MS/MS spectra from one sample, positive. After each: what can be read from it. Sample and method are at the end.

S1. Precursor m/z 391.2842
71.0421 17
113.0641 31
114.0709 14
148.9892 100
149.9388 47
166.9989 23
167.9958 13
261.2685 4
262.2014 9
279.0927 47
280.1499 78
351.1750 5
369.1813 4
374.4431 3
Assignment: Ion formula C24H39O4+; adduct and structure open. This scan alone may not settle the call. Much of the strong signal is not assigned to this ion. Eluted at 820 s.

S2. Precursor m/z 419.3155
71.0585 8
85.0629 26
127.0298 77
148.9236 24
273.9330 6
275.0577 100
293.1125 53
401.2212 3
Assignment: Best ion formula, uncertain: C26H43O4+. This scan alone may not settle the call. Much of the strong signal is not assigned to this ion. Eluted at 821 s.

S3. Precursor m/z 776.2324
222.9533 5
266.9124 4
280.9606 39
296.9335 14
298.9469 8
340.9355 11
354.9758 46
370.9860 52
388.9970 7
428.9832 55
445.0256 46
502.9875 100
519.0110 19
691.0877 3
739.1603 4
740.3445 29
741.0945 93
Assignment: Reads as siloxane background ion. This scan alone may not settle the call. Eluted at 824 s.

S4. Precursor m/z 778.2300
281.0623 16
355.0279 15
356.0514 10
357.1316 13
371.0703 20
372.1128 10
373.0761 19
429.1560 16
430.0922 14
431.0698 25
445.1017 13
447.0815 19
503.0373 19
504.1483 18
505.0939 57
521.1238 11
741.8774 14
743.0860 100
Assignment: Reads as siloxane background ion. This scan alone may not settle the call. Eluted at 825 s.

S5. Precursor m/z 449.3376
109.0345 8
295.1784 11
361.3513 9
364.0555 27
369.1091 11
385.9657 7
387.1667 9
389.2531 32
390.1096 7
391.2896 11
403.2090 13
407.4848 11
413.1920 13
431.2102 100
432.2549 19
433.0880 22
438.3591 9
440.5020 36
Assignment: Best ion formula, uncertain: C26H45N2O4+. This scan alone may not settle the call. Much of the strong signal is not assigned to this ion. Eluted at 841 s.

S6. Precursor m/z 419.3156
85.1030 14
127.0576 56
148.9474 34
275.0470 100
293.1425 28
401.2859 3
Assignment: Best ion formula, uncertain: C26H43O4+. This scan alone may not settle the call. Much of the strong signal is not assigned to this ion. Eluted at 843 s.

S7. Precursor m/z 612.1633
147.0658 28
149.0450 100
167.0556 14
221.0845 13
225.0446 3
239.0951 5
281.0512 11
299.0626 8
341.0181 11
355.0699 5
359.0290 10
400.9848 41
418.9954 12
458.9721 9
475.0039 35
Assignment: Reads as siloxane background ion. Eluted at 843 s.

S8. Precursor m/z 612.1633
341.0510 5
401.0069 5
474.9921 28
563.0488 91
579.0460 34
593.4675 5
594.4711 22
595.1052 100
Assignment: Reads as siloxane background ion. This scan alone may not settle the call. Eluted at 844 s.

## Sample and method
Acquired on: LTQ Velos ETD
Method: LC-MS/MS lipidomics, positive mode
Run type: blank
Data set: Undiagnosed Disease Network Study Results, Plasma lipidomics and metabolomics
